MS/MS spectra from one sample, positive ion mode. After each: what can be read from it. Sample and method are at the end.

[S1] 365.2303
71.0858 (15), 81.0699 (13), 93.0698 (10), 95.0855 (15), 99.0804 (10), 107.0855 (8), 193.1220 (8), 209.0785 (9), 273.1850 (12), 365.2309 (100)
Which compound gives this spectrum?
Tentative composition C21H33O5+. A better scan would help confirm this. (p = 0.61). Eluted at 5.3 min.
Peak formulas, by exact mass: 71.0858: C5H11+; 81.0699: C6H9+; 93.0698: C7H9+; 95.0855: C7H11+; 99.0804: C6H11O+; 107.0855: C8H11+; 193.1220: C12H17O2+; 273.1850: C18H25O2+; 365.2309: C21H33O5+ (precursor)

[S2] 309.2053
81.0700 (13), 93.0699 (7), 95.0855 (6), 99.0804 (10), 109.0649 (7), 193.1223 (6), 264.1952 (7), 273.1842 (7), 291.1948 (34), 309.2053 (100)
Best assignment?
A weak lead: FA 18:4;O2, C18H28O4, [M+H]+. (p = 0.57). Eluted at 5.4 min.
Peak formulas, by exact mass: 81.0700: C6H9+; 93.0699: C7H9+; 95.0855: C7H11+; 99.0804: C6H11O+; 109.0649: C7H9O+; 193.1223: C12H17O2+; 273.1842: C18H25O2+; 291.1948: C18H27O3+; 309.2053: C18H29O4+ (precursor)

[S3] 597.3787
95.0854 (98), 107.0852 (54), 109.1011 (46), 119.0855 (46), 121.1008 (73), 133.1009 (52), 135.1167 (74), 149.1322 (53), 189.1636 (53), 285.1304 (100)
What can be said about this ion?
The ion is C36H53O7+. (p = 0.97). Eluted at 5.4 min.
Peak formulas, by exact mass: 95.0854: C7H11+; 107.0852: C8H11+; 109.1011: C8H13+; 119.0855: C9H11+; 121.1008: C9H13+; 133.1009: C10H13+; 135.1167: C10H15+; 149.1322: C11H17+; 189.1636: C14H21+

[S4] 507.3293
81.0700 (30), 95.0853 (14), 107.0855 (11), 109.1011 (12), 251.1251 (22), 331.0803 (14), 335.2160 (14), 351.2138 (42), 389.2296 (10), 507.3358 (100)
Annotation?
Small ions: 109.1011 C8H13+, 107.0855 C8H11+, 95.0853 C7H11+, 81.0700 C6H9+. Candidate ion formulas, none certain: C27H48NaO7+, score 0.12. Eluted at 5.4 min.

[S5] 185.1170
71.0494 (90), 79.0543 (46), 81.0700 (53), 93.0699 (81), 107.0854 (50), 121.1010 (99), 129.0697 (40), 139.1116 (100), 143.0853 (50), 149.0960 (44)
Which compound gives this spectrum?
Ion C10H17O3+, likely [M+H]+ of C10H16O3; structure open. (p = 0.75). Eluted at 5.4 min.
Peak formulas, by exact mass: 71.0494: C4H7O+; 79.0543: C6H7+; 81.0700: C6H9+; 93.0699: C7H9+; 107.0854: C8H11+; 121.1010: C9H13+; 139.1116: C9H15O+; 149.0960: C10H13O+

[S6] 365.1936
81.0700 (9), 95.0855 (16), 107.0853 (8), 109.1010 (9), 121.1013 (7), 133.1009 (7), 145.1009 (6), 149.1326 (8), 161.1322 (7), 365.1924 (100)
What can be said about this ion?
Ion C18H30NaO6+, likely [M+Na]+ of C18H30O6; structure open. A better scan would help confirm this. (p = 0.72). Eluted at 5.4 min.
Peak formulas, by exact mass: 81.0700: C6H9+; 95.0855: C7H11+; 107.0853: C8H11+; 109.1010: C8H13+; 121.1013: C9H13+; 133.1009: C10H13+; 145.1009: C11H13+; 149.1326: C11H17+; 161.1322: C12H17+; 365.1924: C18H30NaO6+ (precursor)

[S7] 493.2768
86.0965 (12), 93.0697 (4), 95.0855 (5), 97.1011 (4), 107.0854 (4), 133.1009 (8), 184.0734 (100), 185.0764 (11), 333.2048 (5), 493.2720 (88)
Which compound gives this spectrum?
Small ions: 133.1009 C10H13+, 86.0965 C5H12N+. Eluted at 5.4 min.

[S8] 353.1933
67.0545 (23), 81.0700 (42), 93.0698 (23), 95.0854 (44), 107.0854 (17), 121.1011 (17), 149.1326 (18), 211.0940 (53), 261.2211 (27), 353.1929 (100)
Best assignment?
Tentative composition C17H30NaO6+. The call may need more than this one scan. (p = 0.68). Eluted at 5.4 min.
Peak formulas, by exact mass: 67.0545: C5H7+; 81.0700: C6H9+; 93.0698: C7H9+; 95.0854: C7H11+; 107.0854: C8H11+; 121.1011: C9H13+; 149.1326: C11H17+; 211.0940: C9H16NaO4+; 353.1929: C17H30NaO6+ (precursor)

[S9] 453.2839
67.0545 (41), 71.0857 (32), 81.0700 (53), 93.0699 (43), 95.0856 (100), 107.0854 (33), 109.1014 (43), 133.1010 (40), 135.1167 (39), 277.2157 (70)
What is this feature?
Candidate ion formulas, none certain: C25H41O7+, score 0.86. Under C25H41O7+: peaks explained: 277.2157 C18H29O2+, 135.1167 C10H15+, 133.1010 C10H13+, 109.1014 C8H13+, 107.0854 C8H11+, 95.0856 C7H11+, 93.0699 C7H9+, 81.0700 C6H9+, 71.0857 C5H11+, 67.0545 C5H7+. Eluted at 5.4 min.

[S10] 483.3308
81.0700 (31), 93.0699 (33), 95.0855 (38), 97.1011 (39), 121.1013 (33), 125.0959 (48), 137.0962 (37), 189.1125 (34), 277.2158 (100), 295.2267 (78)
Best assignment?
Tentative composition C27H47O7+. This ion alone may not settle the call. (p = 0.70). Eluted at 5.4 min.
Peak formulas, by exact mass: 81.0700: C6H9+; 93.0699: C7H9+; 95.0855: C7H11+; 97.1011: C7H13+; 121.1013: C9H13+; 125.0959: C8H13O+; 137.0962: C9H13O+; 189.1125: C9H17O4+; 277.2158: C18H29O2+; 295.2267: C18H31O3+

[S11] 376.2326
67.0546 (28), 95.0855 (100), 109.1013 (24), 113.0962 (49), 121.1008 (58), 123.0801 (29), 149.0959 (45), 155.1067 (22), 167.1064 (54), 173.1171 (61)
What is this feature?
Tentative composition C18H34NO7+. (p = 0.82). Eluted at 5.4 min.
Peak formulas, by exact mass: 67.0546: C5H7+; 95.0855: C7H11+; 109.1013: C8H13+; 113.0962: C7H13O+; 121.1008: C9H13+; 123.0801: C8H11O+; 149.0959: C10H13O+; 155.1067: C9H15O2+; 167.1064: C10H15O2+; 173.1171: C9H17O3+

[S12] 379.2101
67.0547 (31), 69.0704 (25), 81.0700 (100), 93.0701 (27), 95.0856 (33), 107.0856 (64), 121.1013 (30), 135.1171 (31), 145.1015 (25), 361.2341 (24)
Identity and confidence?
Small ions: 145.1015 C11H13+, 135.1171 C10H15+, 121.1013 C9H13+, 107.0856 C8H11+, 95.0856 C7H11+, 93.0701 C7H9+, 81.0700 C6H9+, 69.0704 C5H9+, 67.0547 C5H7+. Eluted at 5.5 min.

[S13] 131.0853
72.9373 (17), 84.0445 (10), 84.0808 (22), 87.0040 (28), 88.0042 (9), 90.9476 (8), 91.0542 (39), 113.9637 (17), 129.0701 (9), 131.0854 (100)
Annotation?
Small ions: 129.0701 C10H9+, 91.0542 C7H7+. Possible markers: 91.0542 (benzyl or tropylium). Eluted at 5.5 min.

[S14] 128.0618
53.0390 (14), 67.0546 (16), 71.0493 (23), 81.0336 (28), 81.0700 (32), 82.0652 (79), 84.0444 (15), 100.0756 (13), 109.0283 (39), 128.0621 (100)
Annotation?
Likely inorganic or metal-containing ion. A better scan would help confirm this. (p = 0.78). Eluted at 5.5 min.

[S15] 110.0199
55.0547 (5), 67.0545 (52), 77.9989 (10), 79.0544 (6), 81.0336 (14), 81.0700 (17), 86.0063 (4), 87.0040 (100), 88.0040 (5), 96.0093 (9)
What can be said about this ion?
No confident match or formula. Eluted at 5.5 min.

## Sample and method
Source given for the study: C57BL/6N
Mass spectrometer: Q Exactive
Study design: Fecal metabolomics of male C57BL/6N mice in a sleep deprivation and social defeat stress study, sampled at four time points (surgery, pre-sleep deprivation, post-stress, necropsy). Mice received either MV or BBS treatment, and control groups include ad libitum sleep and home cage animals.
Material: control food
Latitude and longitude as deposited: 42.06 N, 87.67 W
Method: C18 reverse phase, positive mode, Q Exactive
Extract: methanol-water (1:1)
Time: necropsy
Study: ONR Primary - Stool
